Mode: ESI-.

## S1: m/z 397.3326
Strong (over 33%): m/z 335.3321 [C23H43O- (CH2O3 lost)],397.3324 [C24H45O4- (precursor)]
Medium (8 to 33%): m/z 336.3354,379.3219 [C24H43O3- (H2O lost)]
Weak (up to 8%): m/z 380.3242
-> Likely formula C24H46O4 ([M-H]-, ion C24H45O4-). Likely class: Fatty Acyls. Collision energy 27.5.
Possible structures for C24H46O4 [M-H]- (probability): 30% Tetracosanedioic acid, O=C(O)CCCCCCCCCCCCCCCCCCCCCCC(=O)O | 9% 10,13-dimethyldocosanedioic acid, CC(CCCCCCCCC(=O)O)CCC(C)CCCCCCCCC(=O)O | 61% not listed

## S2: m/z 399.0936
Strong (over 33%): m/z 85.0296 [C4H5O2-],129.0196 [C5H5O4-]
Medium (8 to 33%): m/z 57.0345 [C3H5O-],59.0138 [C2H3O2-],61.9884,71.0140 [C3H3O2-],83.0141 [C4H3O2-],111.0089 [C5H3O3-],134.0377 [C8H6O2-•],173.0459 [C7H9O5-],191.0566 [C7H11O6-],193.0508 [C10H9O4-],205.0352 [C7H9O7- (C10H10O4 lost)],223.0458 [C7H11O8- (C10H8O3 lost)]
Weak (up to 8%): m/z 87.0088 [C3H3O3-],101.0247 [C4H5O3-],135.0455 [C8H7O2-],195.0667 [C10H11O4-]
-> Tentatively COc1cc(C=CC(=O)OC(C(=O)O)C(O)C(OC)C(O)C(=O)O)ccc1O or a related isomer (C17H20O11, [M-H]-). Collision energy 27.5.
Possible structures for C17H20O11 [M-H]- (probability): 23% COc1cc(C=CC(=O)OC(C(=O)O)C(O)C(OC)C(O)C(=O)O)ccc1O | 77% not listed

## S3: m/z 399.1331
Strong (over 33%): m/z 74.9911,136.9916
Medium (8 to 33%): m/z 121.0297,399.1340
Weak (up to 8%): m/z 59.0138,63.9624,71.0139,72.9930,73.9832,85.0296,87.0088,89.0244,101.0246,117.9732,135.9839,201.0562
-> Low-mass fragments fit 59.0138 C2H3O2-. Candidate ion formulas, none certain: C15H27O10S- (score 0.14, explains 98%). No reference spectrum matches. Collision energy 27.5.

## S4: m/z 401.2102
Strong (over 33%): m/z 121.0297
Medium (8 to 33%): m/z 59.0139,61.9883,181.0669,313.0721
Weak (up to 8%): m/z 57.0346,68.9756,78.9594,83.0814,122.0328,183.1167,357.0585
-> Low-mass fragments fit 59.0139 C2H3O2-, 57.0346 C3H5O-. Formula: undetermined. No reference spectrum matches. Collision energy 27.5.

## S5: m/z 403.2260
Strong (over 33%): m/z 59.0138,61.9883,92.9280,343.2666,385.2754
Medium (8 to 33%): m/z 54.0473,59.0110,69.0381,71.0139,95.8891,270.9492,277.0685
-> Low-mass fragments fit 71.0139 C3H3O2-, 59.0138 C2H3O2-. Formula: undetermined. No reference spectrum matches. Collision energy 27.5.

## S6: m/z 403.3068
Strong (over 33%): m/z 59.0139 [C2H3O2-]
Weak (up to 8%): m/z 100.1140,343.2997
-> Likely formula C22H44O6 ([M-H]-, ion C22H43O6-). Collision energy 27.5.

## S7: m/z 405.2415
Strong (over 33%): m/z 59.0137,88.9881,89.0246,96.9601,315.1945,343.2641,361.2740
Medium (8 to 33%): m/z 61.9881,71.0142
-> Candidate ion formulas, none certain: C20H38O6P- (score 0.58, explains 61%). Assuming C20H38O6P-: fragments: 315.1945 C13H32O6P-, 89.0246 C3H5O3-, 71.0142 C3H3O2-, 59.0137 C2H3O2-. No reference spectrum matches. Collision energy 27.5.

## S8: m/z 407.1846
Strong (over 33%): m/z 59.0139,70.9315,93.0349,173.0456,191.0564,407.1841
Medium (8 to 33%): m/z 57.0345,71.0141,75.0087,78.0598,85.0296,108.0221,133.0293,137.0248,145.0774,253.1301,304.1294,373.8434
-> Candidate ion formulas, none certain: C18H32O8P- (score 0.80, explains 77%). Assuming C18H32O8P-: assigned ions: 173.0456 C7H9O5-, 137.0248 C7H5O3-, 133.0293 C8H5O2-, 93.0349 C6H5O-, 85.0296 C4H5O2-, 75.0087 C2H3O3-, 71.0141 C3H3O2-, 59.0139 C2H3O2-, 57.0345 C3H5O-. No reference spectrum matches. Collision energy 27.5.

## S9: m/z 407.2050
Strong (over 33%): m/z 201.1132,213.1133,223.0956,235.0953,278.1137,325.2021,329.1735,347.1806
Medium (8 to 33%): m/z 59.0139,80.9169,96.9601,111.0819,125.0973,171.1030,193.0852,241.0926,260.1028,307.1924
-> Low-mass fragments fit 171.1030 C9H15O3-, 125.0973 C8H13O-, 111.0819 C7H11O-, 59.0139 C2H3O2-. Formula: undetermined. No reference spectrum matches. Collision energy 27.5.

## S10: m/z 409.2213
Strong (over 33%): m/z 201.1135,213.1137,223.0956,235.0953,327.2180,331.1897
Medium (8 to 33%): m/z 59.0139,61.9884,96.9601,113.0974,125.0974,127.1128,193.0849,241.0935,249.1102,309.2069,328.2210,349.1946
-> Low-mass fragments fit 127.1128 C8H15O-, 125.0974 C8H13O-, 113.0974 C7H13O-, 59.0139 C2H3O2-. Formula: undetermined. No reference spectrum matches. Collision energy 27.5.

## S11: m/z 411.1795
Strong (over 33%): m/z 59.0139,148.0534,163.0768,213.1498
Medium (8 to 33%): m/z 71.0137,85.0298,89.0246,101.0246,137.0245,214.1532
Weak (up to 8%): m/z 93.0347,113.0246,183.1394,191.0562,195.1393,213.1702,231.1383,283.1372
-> Low-mass fragments fit 113.0246 C5H5O3-, 101.0246 C4H5O3-, 93.0347 C6H5O-, 89.0246 C3H5O3-, 85.0298 C4H5O2-, 71.0137 C3H3O2-, 59.0139 C2H3O2-. Formula: undetermined. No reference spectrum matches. Collision energy 27.5.

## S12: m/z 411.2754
Strong (over 33%): m/z 59.0139 [C2H3O2-]
Weak (up to 8%): m/z 104.0972
-> Likely formula C23H40O6 ([M-H]-, ion C23H39O6-). Collision energy 27.5.

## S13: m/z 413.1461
Strong (over 33%): m/z 160.0168,175.0402 [C10H7O3-],413.1458 [C19H25O10- (precursor)]
Medium (8 to 33%): m/z 132.0219,134.0376 [C8H6O2-•],193.0508 [C10H9O4-]
Weak (up to 8%): m/z 59.0139 [C2H3O2-],71.0139 [C3H3O2-],85.0296 [C4H5O2-],101.0246 [C4H5O3-],133.0302 [C8H5O2-],152.9961,161.0206,176.0437
-> Tentatively COc1cc(C=CC(=O)OCC(C)OC2OC(CO)C(O)C(O)C2O)ccc1O or a related isomer (C19H26O10, [M-H]-). Collision energy 27.5.

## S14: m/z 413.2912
Strong (over 33%): m/z 59.0139 [C2H3O2-]
Weak (up to 8%): m/z 50.9769,71.0133,71.0169,295.2474
-> Likely formula C23H42O6 ([M-H]-, ion C23H41O6-). Collision energy 27.5.

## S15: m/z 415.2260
Strong (over 33%): m/z 279.2331 [C18H31O2- (C3H5O4P lost)]
Medium (8 to 33%): m/z 152.9961 [C3H6O5P-],280.2359
Weak (up to 8%): m/z 59.0139 [C2H3O2-],78.9591 [O3P-],207.0666
-> Tentatively CPA(18:2(9Z,12Z)/0:0), CCCCCC=CCC=CCCCCCCCC(=O)OCC1COP(=O)(O)O1 or a related isomer (C21H37O6P, [M-H]-). Collision energy 27.5.
Possible structures for C21H37O6P [M-H]- (probability): 68% CPA(18:2(9Z,12Z)/0:0), CCCCCC=CCC=CCCCCCCCC(=O)OCC1COP(=O)(O)O1 | 32% not listed

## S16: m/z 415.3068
Strong (over 33%): m/z 59.0139 [C2H3O2-]
Weak (up to 8%): m/z 279.2337,321.2194
-> Likely formula C23H44O6 ([M-H]-, ion C23H43O6-). Collision energy 27.5.

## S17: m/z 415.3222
Strong (over 33%): m/z 415.3222 [C27H43O3- (precursor)]
Medium (8 to 33%): m/z 279.2331 [C18H31O2- (C9H12O lost)]
Weak (up to 8%): m/z 59.0138 [C2H3O2-],152.9958,280.2365
-> Best ion formula, uncertain: C27H43O3-. Collision energy 27.5.

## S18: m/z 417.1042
Strong (over 33%): m/z 108.0218 [C6H4O2-•],152.0116 [C7H4O4-•],417.1040 [C17H21O12- (precursor)]
Medium (8 to 33%): m/z 109.0298 [C6H5O2-]
Weak (up to 8%): m/z 153.0153,241.0729
-> Tentatively O=C(O)c1cc(OC2OCC(O)C(O)C2OC2OCC(O)(CO)C2O)ccc1O or a related isomer (C17H22O12, [M-H]-). Likely class: Organooxygen compounds. Collision energy 27.5.
Possible structures for C17H22O12 [M-H]- (probability): 30% O=C(O)c1cc(OC2OCC(O)C(O)C2OC2OCC(O)(CO)C2O)ccc1O | 70% not listed

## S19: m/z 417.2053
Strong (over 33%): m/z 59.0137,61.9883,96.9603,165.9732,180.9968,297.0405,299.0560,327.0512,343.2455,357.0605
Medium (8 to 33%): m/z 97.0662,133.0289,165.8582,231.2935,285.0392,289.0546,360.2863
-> Low-mass fragments fit 97.0662 C6H9O-, 59.0137 C2H3O2-. Formula: undetermined. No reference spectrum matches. Collision energy 27.5.

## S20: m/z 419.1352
Strong (over 33%): m/z 213.0923 [C14H13O2-],419.1350 [C21H23O9- (precursor)]
Medium (8 to 33%): m/z 59.0139 [C2H3O2-],106.0426 [C7H6O-•],107.0504 [C7H7O-],211.0766 [C14H11O2-],257.0819 [C15H13O4- (C6H10O5 lost)]
Weak (up to 8%): m/z 71.0139 [C3H3O2-],73.0295,85.0295 [C4H5O2-],89.0244 [C3H5O3-],93.0348 [C6H5O-],101.0245 [C4H5O3-],108.0219,113.0246,119.0502,121.0297 [C7H5O2-],214.0956
-> Tentatively O=C(O)c1c(O)cccc1CCc1ccc(OC2OC(CO)C(O)C(O)C2O)cc1 or a related isomer (C21H24O9, [M-H]-). Collision energy 27.5.
Possible structures for C21H24O9 [M-H]- (probability): 64% O=C(O)c1c(O)cccc1CCc1ccc(OC2OC(CO)C(O)C(O)C2O)cc1 | 36% not listed

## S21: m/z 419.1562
Strong (over 33%): m/z 59.0139 [C2H3O2-],164.0481 [C9H8O3-•],179.0715 [C10H11O3-]
Medium (8 to 33%): m/z 121.0297 [C7H5O2-],143.0464,197.0821 [C10H13O4-],306.0765
Weak (up to 8%): m/z 71.0139 [C3H3O2-],85.0296 [C4H5O2-],96.9604,99.0564,128.0354,153.0191,272.0889
-> Likely formula C16H24O9 ([M+CH3COO]-, ion C18H27O11-). Collision energy 27.5.
Possible structures for C16H24O9 [M+CH3COO]- (probability): 17% COc1cc(C(O)C(C)O)ccc1OC1OC(CO)C(O)C(O)C1O (in silico) | 83% not listed

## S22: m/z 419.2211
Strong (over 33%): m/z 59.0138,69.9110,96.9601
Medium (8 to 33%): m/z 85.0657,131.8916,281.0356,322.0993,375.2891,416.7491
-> Low-mass fragments fit 85.0657 C5H9O-, 59.0138 C2H3O2-. Formula: undetermined. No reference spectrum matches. Collision energy 27.5.

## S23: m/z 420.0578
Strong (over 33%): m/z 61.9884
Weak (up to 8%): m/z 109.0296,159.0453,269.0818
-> Candidate ion formulas, none certain: C18H14NO11- (score 0.85, explains 100%); C19H18NO6S2- (score 0.09, explains 100%). Assuming C18H14NO11-: peaks explained: 159.0453 C10H7O2-, 109.0296 C6H5O2-. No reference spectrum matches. Collision energy 27.5.

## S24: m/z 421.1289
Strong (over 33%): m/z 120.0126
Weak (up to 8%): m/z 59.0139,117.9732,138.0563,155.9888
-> Low-mass fragments fit 138.0563 C7H8NO2-. Candidate ion formulas, none certain: C16H25N2O9S- (score 0.46, explains 86%). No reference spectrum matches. Collision energy 27.5.

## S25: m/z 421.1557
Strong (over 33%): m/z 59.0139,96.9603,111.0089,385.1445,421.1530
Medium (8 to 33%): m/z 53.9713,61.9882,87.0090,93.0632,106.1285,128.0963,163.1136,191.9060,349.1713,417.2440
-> Low-mass fragments fit 163.1136 C11H15O-, 111.0089 C5H3O3-, 87.0090 C3H3O3-, 59.0139 C2H3O2-. Formula: undetermined. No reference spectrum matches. Collision energy 27.5.

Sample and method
Study organism: Phyllostachys edulis
Acquired on: Q Exactive
Project: Reference metabolome of Phyllostachys edulis, several tissues, redundant spectra removed
